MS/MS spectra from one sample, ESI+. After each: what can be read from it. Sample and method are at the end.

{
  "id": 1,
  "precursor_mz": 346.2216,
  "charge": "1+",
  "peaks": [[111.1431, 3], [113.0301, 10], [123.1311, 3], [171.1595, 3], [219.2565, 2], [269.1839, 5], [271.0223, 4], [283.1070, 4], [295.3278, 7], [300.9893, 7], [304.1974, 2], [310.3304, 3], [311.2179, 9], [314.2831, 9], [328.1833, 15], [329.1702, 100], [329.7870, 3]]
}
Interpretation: The ion is C17H32NO6+. A better scan would help confirm this. Much of the strong signal is not assigned to this ion. RT 4.0 min.

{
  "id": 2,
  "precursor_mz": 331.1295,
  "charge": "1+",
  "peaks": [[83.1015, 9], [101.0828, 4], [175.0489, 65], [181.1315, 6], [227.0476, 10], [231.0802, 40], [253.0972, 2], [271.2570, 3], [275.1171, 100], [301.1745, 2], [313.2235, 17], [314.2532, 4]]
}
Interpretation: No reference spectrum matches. No confident formula. RT 4.2 min.

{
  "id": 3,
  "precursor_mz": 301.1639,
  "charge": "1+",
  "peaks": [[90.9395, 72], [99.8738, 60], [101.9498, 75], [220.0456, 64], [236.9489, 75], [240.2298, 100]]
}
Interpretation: Tentative composition C15H25O6+. This ion alone may not settle the call. RT 3.9 min.

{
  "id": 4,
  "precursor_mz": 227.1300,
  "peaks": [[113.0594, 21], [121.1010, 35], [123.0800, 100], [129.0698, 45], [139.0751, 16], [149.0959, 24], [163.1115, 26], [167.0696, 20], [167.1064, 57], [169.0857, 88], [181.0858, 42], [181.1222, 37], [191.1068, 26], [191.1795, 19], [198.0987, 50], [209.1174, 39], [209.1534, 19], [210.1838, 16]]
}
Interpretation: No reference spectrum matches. No confident formula. By mass alone: 121.1010 C9H13+. RT 4.1 min.

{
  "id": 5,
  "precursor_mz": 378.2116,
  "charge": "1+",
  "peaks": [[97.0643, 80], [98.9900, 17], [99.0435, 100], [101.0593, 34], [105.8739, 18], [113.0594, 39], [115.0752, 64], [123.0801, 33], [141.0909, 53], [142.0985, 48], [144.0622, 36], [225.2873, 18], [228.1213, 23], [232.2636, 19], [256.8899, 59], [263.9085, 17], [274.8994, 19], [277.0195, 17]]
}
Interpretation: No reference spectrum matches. Ranked ion formulas (unconfirmed): C17H32NO8+ (51% of fragment height). By mass alone: 141.0909 C8H13O2+, 123.0801 C8H11O+, 115.0752 C6H11O2+, 113.0594 C6H9O2+, 101.0593 C5H9O2+. RT 3.9 min.

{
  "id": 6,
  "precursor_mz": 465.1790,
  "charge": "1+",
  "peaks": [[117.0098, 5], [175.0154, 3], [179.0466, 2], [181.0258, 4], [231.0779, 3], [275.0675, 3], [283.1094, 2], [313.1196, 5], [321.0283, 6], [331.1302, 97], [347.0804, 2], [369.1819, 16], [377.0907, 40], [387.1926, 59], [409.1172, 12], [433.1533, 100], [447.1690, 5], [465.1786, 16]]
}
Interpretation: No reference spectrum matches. Ranked ion formulas (unconfirmed): C20H35O8P2+ (100% of fragment height). If right, neutral C20H34O8P2, [M+H]+. Assuming C20H35O8P2+: assigned ions: 447.1690 C20H33O7P2+, 433.1533 C19H31O7P2+, 409.1172 C16H27O8P2+, 377.0907 C15H23O7P2+, 369.1819 C19H30O5P+, 321.0283 C11H15O7P2+, 313.1196 C15H22O5P+, 181.0258 C5H10O5P+. Precursor loses CH4O to 433.1533, C4H8 to 409.1172. RT 4.0 min.

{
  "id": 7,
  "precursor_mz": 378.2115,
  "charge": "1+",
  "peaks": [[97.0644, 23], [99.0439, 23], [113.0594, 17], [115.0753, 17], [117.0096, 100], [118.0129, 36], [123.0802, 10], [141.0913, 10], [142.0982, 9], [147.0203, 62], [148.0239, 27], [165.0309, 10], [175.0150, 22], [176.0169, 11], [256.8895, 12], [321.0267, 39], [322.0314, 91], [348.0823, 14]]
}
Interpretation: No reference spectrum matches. No confident formula. By mass alone: 141.0913 C8H13O2+, 123.0802 C8H11O+, 115.0753 C6H11O2+, 113.0594 C6H9O2+, 99.0439 C5H7O2+, 97.0644 C6H9O+. RT 4.3 min.

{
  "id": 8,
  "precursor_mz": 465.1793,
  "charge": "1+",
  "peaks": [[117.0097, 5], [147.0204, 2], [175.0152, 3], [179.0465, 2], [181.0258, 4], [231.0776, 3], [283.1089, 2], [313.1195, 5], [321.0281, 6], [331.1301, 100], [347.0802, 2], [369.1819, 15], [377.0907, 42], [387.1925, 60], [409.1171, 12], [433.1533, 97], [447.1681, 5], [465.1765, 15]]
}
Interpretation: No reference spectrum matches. Ranked ion formulas (unconfirmed): C20H35O8P2+ (100% of fragment height). If right, neutral C20H34O8P2, [M+H]+. Assuming C20H35O8P2+: assigned ions: 447.1681 C20H33O7P2+, 433.1533 C19H31O7P2+, 409.1171 C16H27O8P2+, 377.0907 C15H23O7P2+, 369.1819 C19H30O5P+, 321.0281 C11H15O7P2+, 313.1195 C15H22O5P+, 181.0258 C5H10O5P+. Precursor loses CH4O to 433.1533, C4H8 to 409.1171. RT 3.9 min.

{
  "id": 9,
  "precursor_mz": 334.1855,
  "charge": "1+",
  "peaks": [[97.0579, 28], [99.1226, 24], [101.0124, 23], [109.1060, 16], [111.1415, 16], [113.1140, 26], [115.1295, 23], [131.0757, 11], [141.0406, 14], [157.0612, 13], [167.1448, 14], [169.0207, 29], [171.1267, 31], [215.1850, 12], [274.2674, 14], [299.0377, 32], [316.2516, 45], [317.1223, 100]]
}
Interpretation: Tentative composition C15H28NO7+. A better scan would help confirm this. Much of the strong signal is not assigned to this ion. RT 3.9 min.

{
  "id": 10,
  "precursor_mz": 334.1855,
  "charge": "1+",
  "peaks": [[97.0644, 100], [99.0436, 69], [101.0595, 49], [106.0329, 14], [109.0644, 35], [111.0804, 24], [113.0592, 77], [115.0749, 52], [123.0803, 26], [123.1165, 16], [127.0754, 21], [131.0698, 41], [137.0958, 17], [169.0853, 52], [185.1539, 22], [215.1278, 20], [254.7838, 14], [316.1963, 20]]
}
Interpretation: Likely formula C15H24O7 ([M+NH4]+, ion C15H28NO7+). A better scan would help confirm this. Estimated probability 0.75. RT 3.9 min.
Fragment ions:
215.1278 = C11H19O4+
185.1539 = C11H21O2+
169.0853 = C9H13O3+
137.0958 = C9H13O+
131.0698 = C6H11O3+
127.0754 = C7H11O2+
123.1165 = C9H15+
123.0803 = C8H11O+
115.0749 = C6H11O2+
113.0592 = C6H9O2+
111.0804 = C7H11O+
109.0644 = C7H9O+
101.0595 = C5H9O2+
99.0436 = C5H7O2+
97.0644 = C6H9O+

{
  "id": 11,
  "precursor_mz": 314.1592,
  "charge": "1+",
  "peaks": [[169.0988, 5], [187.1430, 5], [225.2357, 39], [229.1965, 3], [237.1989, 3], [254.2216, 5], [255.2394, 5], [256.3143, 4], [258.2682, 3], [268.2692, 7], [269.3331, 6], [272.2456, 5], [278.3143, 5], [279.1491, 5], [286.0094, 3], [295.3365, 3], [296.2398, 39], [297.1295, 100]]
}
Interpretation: Tentative composition C15H24NO6+. A better scan would help confirm this. RT 3.8 min.

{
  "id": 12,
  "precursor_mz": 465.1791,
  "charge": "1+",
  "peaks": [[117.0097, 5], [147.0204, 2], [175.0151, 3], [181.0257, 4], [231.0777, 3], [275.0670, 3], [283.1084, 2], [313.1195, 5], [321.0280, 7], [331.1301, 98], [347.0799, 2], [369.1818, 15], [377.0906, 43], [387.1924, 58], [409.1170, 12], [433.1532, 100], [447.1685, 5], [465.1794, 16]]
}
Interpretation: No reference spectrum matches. Ranked ion formulas (unconfirmed): C20H35O8P2+ (100% of fragment height). If right, neutral C20H34O8P2, [M+H]+. Assuming C20H35O8P2+: peaks explained: 447.1685 C20H33O7P2+, 433.1532 C19H31O7P2+, 409.1170 C16H27O8P2+, 377.0906 C15H23O7P2+, 369.1818 C19H30O5P+, 321.0280 C11H15O7P2+, 313.1195 C15H22O5P+, 181.0257 C5H10O5P+. Precursor loses CH4O to 433.1532, C4H8 to 409.1170. RT 4.3 min.

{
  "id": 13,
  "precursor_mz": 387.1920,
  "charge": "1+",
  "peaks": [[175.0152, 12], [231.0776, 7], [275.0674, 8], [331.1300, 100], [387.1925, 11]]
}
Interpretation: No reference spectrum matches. Ranked ion formulas (unconfirmed): C19H32O6P+ (100% of fragment height); C24H28NaO3+ (100% of fragment height). If right, neutral C19H31O6P, [M+H]+. Assuming C19H32O6P+: fragment formulas: 331.1300 C15H24O6P+, 275.0674 C11H16O6P+, 231.0776 C10H16O4P+, 175.0152 C6H8O4P+. Precursor loses C4H8 to 331.1300. RT 4.2 min.

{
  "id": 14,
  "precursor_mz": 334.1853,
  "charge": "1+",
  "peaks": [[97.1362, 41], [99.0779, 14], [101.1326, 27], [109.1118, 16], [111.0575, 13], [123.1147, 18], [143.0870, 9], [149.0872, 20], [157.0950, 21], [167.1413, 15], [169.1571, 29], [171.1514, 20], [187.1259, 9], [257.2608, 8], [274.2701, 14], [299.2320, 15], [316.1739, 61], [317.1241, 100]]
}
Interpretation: The ion is C15H28NO7+. A better scan would help confirm this. Much of the strong signal is not assigned to this ion. RT 4.0 min.

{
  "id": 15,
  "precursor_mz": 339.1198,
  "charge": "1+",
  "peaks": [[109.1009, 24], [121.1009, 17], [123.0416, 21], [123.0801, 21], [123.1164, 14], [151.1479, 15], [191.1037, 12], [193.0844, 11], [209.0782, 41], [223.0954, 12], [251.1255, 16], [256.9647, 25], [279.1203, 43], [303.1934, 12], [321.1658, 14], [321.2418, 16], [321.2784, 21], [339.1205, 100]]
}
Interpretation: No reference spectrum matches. No confident formula. By mass alone: 151.1479 C11H19+, 123.1164 C9H15+, 123.0801 C8H11O+, 121.1009 C9H13+, 109.1009 C8H13+. RT 3.8 min.

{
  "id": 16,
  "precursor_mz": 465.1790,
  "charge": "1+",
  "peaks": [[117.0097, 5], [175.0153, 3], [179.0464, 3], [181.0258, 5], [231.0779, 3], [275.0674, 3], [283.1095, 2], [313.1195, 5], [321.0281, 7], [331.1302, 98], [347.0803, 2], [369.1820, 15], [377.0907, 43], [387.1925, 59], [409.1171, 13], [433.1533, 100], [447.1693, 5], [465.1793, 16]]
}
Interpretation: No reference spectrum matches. Ranked ion formulas (unconfirmed): C20H35O8P2+ (100% of fragment height). If right, neutral C20H34O8P2, [M+H]+. Assuming C20H35O8P2+: main product ions: 447.1693 C20H33O7P2+, 433.1533 C19H31O7P2+, 409.1171 C16H27O8P2+, 377.0907 C15H23O7P2+, 369.1820 C19H30O5P+, 321.0281 C11H15O7P2+, 313.1195 C15H22O5P+, 181.0258 C5H10O5P+. Precursor loses CH4O to 433.1533, C4H8 to 409.1171. RT 4.2 min.

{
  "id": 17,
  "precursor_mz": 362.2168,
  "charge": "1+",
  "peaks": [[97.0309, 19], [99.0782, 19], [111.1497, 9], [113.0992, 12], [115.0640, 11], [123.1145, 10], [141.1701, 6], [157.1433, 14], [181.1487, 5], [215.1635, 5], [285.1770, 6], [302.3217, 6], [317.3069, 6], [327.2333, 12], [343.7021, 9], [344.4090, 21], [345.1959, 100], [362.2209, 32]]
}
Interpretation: Tentative composition C17H32NO7+. A better scan would help confirm this. Much of the strong signal is not assigned to this ion. RT 3.9 min.

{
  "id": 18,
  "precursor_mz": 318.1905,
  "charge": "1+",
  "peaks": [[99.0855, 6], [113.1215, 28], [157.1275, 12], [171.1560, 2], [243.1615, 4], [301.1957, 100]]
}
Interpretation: Tentative composition C15H28NO6+. A better scan would help confirm this. Much of the strong signal is not assigned to this ion. RT 3.9 min.

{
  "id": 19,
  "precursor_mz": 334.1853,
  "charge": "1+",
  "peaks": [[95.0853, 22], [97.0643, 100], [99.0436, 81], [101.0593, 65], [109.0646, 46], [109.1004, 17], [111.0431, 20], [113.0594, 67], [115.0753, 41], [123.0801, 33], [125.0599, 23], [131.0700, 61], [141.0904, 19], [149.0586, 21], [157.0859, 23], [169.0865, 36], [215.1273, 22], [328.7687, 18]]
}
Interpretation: Likely formula C15H24O7 ([M+NH4]+, ion C15H28NO7+). A better scan would help confirm this. Estimated probability 0.75. RT 4.0 min.
Fragment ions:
215.1273 = C11H19O4+
169.0865 = C9H13O3+
157.0859 = C8H13O3+
149.0586 = C9H9O2+
141.0904 = C8H13O2+
131.0700 = C6H11O3+
125.0599 = C7H9O2+
123.0801 = C8H11O+
115.0753 = C6H11O2+
113.0594 = C6H9O2+
111.0431 = C6H7O2+
109.1004 = C8H13+
109.0646 = C7H9O+
101.0593 = C5H9O2+
99.0436 = C5H7O2+
97.0643 = C6H9O+
95.0853 = C7H11+

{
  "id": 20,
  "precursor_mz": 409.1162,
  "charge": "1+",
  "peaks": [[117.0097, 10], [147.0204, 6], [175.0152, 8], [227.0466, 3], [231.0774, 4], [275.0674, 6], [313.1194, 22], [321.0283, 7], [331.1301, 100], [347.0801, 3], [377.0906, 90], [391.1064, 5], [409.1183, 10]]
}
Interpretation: Likely metal adduct ion. Estimated probability 0.80. RT 4.2 min.

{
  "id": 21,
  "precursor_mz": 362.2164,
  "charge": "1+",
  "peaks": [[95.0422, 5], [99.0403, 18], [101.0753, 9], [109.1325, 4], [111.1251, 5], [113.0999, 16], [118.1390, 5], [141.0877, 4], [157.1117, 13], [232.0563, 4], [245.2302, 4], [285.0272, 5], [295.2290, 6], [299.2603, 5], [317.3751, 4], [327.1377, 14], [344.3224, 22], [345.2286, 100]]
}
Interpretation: The ion is C17H32NO7+. A better scan would help confirm this. Much of the strong signal is not assigned to this ion. RT 4.2 min.

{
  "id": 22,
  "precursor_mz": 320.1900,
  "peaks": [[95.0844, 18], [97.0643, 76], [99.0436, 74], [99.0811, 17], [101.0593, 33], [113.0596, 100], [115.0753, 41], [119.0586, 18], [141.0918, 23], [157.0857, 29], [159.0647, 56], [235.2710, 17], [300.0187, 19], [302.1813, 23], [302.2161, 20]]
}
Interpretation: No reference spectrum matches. No confident formula. By mass alone: 157.0857 C8H13O3+, 115.0753 C6H11O2+, 113.0596 C6H9O2+, 101.0593 C5H9O2+. RT 3.8 min.

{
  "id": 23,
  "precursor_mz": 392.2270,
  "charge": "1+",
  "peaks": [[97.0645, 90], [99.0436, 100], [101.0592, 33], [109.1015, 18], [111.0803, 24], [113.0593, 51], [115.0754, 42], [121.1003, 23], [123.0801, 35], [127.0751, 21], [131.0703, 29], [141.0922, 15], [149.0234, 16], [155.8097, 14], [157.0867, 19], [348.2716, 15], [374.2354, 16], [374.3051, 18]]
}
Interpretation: Tentative composition C18H34NO8+. Estimated probability 0.64. RT 4.0 min.
Fragment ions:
149.0234 = C8H5O3+
131.0703 = C6H11O3+
127.0751 = C7H11O2+
123.0801 = C8H11O+
121.1003 = C9H13+
115.0754 = C6H11O2+
113.0593 = C6H9O2+
111.0803 = C7H11O+
109.1015 = C8H13+
101.0592 = C5H9O2+
99.0436 = C5H7O2+
97.0645 = C6H9O+

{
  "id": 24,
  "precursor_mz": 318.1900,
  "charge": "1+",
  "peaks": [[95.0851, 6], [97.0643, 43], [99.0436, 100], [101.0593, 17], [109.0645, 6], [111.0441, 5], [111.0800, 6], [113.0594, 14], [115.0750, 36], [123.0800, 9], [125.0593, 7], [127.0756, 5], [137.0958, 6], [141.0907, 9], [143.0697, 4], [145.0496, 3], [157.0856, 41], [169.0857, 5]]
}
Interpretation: Likely formula C15H24O6 ([M+NH4]+, ion C15H28NO6+). Estimated probability 0.87. RT 4.1 min.
Candidates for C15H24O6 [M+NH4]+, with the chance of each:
CC=COC1C(C2COC(C)(C)O2)OC2OC(C)(C)OC21 (0.11)
something else (0.89)
Fragment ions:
169.0857 = C9H13O3+
157.0856 = C8H13O3+
143.0697 = C7H11O3+
141.0907 = C8H13O2+
137.0958 = C9H13O+
127.0756 = C7H11O2+
125.0593 = C7H9O2+
123.0800 = C8H11O+
115.0750 = C6H11O2+
113.0594 = C6H9O2+
111.0800 = C7H11O+
111.0441 = C6H7O2+
109.0645 = C7H9O+
101.0593 = C5H9O2+
99.0436 = C5H7O2+
97.0643 = C6H9O+
95.0851 = C7H11+

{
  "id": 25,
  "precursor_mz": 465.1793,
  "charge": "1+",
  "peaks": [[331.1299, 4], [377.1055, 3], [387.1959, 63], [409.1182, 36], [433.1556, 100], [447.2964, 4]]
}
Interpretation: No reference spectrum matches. Ranked ion formulas (unconfirmed): C29H25N2O4+ (77% of fragment height). If right, neutral C29H24N2O4, [M+H]+. Assuming C29H25N2O4+: fragment formulas: 433.1556 C28H21N2O3+, 409.1182 C25H17N2O4+. Precursor loses C4H8 to 409.1182. RT 3.9 min.

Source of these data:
MS platform: LTQ Velos ETD
Run type: pooled QC
Method: LC-MS/MS lipidomics, positive mode
Project: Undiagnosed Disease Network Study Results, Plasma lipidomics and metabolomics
